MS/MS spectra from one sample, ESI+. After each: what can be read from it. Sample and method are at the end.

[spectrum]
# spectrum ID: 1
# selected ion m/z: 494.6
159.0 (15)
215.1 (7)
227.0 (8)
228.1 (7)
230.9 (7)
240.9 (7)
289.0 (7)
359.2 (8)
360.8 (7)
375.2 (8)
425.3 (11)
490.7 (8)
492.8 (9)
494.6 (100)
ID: Tentative composition C34H72N+. A better scan would help confirm this. RT 10.8 min.

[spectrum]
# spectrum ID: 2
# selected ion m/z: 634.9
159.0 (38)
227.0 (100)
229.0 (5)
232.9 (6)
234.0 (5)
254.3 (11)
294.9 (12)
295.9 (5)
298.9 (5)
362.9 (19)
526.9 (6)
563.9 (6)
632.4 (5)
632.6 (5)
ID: Reads as inorganic or metal-containing ion. A better scan would help confirm this. Confidence 0.76. RT 10.4 min.

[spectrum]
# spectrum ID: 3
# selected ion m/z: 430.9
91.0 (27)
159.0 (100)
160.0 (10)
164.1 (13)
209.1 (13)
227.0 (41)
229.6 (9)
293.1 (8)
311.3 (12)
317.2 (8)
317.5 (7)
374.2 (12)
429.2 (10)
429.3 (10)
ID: Reads as inorganic or metal-containing ion. A better scan would help confirm this. Confidence 0.70. RT 11.0 min.

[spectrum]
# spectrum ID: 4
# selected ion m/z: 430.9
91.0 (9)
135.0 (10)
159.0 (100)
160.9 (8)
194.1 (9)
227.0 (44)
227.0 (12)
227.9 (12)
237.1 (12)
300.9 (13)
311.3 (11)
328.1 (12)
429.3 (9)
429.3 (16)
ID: Reads as inorganic or metal-containing ion. A better scan would help confirm this. Confidence 0.70. RT 11.0 min.

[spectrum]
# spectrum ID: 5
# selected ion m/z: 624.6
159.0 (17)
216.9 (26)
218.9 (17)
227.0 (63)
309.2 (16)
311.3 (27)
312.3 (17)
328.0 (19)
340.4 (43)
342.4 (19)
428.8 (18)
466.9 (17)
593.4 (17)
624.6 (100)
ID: Tentative composition C40H82NO3+. A better scan would help confirm this. RT 10.1 min.

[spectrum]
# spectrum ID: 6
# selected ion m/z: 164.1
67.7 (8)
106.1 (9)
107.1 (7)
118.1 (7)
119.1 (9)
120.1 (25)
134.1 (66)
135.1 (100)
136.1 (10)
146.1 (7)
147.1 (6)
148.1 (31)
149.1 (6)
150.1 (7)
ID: Tentative composition C11H18N+. A better scan would help confirm this. Confidence 0.52. RT 10.1 min.

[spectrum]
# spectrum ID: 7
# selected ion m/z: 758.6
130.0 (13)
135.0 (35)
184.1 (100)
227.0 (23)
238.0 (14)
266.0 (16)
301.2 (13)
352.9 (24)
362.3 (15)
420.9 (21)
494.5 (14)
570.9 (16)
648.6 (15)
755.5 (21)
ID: Ion formula C42H81NO8P+; adduct and structure open. A better scan would help confirm this. RT 10.9 min.

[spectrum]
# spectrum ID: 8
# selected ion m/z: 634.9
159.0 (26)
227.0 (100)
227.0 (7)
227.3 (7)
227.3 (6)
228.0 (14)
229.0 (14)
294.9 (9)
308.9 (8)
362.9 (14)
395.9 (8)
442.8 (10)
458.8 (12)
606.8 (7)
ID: Reads as inorganic or metal-containing ion. A better scan would help confirm this. Confidence 0.77. RT 9.9 min.

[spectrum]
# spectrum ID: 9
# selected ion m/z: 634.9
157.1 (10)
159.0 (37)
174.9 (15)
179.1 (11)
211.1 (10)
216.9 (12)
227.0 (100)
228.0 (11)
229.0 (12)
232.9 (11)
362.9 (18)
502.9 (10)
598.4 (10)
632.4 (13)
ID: Reads as inorganic or metal-containing ion. A better scan would help confirm this. Confidence 0.76. RT 9.9 min.

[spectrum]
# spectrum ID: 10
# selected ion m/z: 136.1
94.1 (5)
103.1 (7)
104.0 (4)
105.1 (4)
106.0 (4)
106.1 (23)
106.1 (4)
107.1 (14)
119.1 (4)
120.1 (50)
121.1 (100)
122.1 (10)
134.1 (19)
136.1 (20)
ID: Ion formula C9H14N+; adduct and structure open. A better scan would help confirm this. Confidence 0.92. RT 10.9 min.

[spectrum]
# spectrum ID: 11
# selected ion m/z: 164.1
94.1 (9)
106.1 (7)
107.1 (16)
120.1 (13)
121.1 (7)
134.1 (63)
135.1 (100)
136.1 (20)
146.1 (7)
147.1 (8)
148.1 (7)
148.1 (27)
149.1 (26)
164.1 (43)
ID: Likely formula C11H17N ([M+H]+, ion C11H18N+). A better scan would help confirm this. Confidence 0.71. RT 10.7 min.

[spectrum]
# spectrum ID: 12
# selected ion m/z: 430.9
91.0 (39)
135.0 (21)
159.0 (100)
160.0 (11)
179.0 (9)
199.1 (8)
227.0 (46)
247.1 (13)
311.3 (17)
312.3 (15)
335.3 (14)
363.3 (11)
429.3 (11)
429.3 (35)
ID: Reads as inorganic or metal-containing ion. A better scan would help confirm this. Confidence 0.59. RT 10.4 min.

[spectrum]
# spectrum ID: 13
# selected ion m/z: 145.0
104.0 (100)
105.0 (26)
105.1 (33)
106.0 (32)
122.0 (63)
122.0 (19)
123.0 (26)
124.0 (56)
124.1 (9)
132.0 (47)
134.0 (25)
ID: Reads as inorganic or metal-containing ion. A better scan would help confirm this. Confidence 0.58. RT 10.5 min.

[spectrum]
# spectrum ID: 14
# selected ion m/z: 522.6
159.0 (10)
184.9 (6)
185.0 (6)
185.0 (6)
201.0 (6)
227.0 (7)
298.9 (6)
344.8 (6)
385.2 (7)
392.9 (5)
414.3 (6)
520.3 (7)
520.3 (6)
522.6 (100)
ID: Tentative composition C36H76N+. A better scan would help confirm this. RT 9.8 min.

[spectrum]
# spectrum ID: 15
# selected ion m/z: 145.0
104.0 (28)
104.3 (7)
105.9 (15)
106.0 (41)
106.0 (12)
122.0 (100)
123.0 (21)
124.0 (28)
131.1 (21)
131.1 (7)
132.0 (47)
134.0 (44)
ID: Tentative composition C5H2N2NaS+. The call may need more than this one scan. RT 10.5 min.

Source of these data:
Organism or sample type: Homo sapiens
MS platform: maXis
Preparation in this study: Mucus samples analysed by UPLC-MS/MS on a maXis QTOF instrument.
Material: sinus mucus
Data set: CF sinusitis samples
Accession: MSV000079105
